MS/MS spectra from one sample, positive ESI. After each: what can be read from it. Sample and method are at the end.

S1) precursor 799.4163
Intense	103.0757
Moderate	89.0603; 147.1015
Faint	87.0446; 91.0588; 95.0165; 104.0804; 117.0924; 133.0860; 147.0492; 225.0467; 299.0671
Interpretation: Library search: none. No confident formula. Fragments with one fitting formula: 89.0603 C4H9O2+, 87.0446 C4H7O2+. RT 10.6 min.

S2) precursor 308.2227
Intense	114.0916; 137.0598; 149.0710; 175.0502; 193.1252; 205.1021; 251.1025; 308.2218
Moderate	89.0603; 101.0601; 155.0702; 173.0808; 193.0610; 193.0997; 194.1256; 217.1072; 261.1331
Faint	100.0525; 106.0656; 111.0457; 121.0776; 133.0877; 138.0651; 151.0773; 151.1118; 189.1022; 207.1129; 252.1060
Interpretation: C18H30NO3+; most likely C18H29NO3 as [M+H]+. No structure assigned. RT 3.3 min.

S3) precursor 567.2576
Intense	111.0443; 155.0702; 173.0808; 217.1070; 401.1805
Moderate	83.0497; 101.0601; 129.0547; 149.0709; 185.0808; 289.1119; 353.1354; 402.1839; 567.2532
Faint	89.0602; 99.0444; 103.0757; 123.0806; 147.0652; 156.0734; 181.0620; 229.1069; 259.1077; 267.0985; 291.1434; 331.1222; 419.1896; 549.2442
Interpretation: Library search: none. Formula candidates: C27H39N2O11+ (score 0.29, explains 100%). Fragments with one fitting formula: 89.0602 C4H9O2+. RT 4.1 min.

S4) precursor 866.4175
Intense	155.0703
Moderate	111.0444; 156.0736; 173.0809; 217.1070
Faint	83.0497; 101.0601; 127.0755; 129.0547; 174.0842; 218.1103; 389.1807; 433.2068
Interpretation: Best ion formula, uncertain: C40H65O20+. The selected precursor is its M+1 isotope peak. RT 5.9 min.

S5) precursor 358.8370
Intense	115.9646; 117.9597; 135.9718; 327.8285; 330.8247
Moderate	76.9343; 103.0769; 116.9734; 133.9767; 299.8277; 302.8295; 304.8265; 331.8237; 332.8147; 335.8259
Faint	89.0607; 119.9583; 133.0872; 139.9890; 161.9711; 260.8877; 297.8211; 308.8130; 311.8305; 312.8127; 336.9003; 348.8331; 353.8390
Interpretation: Likely inorganic or metal-containing ion. RT 10.9 min.

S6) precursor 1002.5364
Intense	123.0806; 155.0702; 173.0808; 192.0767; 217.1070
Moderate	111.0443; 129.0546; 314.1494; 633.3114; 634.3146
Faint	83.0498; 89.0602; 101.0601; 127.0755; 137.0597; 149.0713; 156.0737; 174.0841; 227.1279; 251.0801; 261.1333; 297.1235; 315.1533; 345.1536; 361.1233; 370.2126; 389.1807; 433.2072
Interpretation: Best ion formula, uncertain: C60H76NO12+. Another ion of the same compound would help confirm this. RT 5.3 min.
Annotated peaks: 83.0498 C5H7O+; 101.0601 C5H9O2+; 111.0443 C6H7O2+; 123.0806 C8H11O+; 127.0755 C7H11O2+; 129.0546 C6H9O3+; 137.0597 C8H9O2+; 227.1279 C12H19O4+; 261.1333 C12H21O6+; 361.1233 C26H17O2+; 370.2126 C15H32NO9+; 633.3114 C37H45O9+

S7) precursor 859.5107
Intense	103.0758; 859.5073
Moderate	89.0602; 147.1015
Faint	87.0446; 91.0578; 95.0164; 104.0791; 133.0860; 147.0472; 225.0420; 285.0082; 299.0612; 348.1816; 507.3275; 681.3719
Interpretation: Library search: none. No confident formula. Fragments with one fitting formula: 89.0602 C4H9O2+, 87.0446 C4H7O2+. RT 9.0 min.

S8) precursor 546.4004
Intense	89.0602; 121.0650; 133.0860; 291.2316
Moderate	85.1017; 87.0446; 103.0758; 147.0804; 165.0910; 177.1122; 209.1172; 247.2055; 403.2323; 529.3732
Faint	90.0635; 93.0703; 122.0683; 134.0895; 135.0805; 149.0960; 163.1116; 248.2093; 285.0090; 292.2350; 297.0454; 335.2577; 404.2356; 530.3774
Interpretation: [M+NH4]+ of C29H52O8; a weak lead is CCCCCCCCCc1ccc(OCCOCCOCCOCCOCCOCCOCCO)cc1 or something close to it. RT 6.8 min.
Annotated peaks: 85.1017 C6H13+; 87.0446 C4H7O2+; 93.0703 C7H9+; 103.0758 C5H11O2+; 121.0650 C8H9O+; 135.0805 C9H11O+; 147.0804 C10H11O+; 149.0960 C10H13O+; 165.0910 C10H13O2+; 209.1172 C12H17O3+; 247.2055 C17H27O+; 291.2316 C19H31O2+; 403.2323 C20H35O8+; 529.3732 C29H53O8+ (NH3 lost)
Chance of each structure for C29H52O8 [M+NH4]+: CCCCCCCCCc1ccc(OCCOCCOCCOCCOCCOCCOCCO)cc1 22%; CCCCCCC(C)(C)c1ccc(OCCOCCOCCOCCOCCOCCOCCO)cc1 18%; other 60%

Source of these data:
Sample origin: Homo sapiens
Mass spectrometer: Q Exactive
Study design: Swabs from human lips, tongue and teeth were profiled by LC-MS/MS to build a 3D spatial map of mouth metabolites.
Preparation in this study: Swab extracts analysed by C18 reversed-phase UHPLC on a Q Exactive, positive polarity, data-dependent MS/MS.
Method: C18 RP-UHPLC, Q Exactive, positive mode
Material: mouth swab
Project: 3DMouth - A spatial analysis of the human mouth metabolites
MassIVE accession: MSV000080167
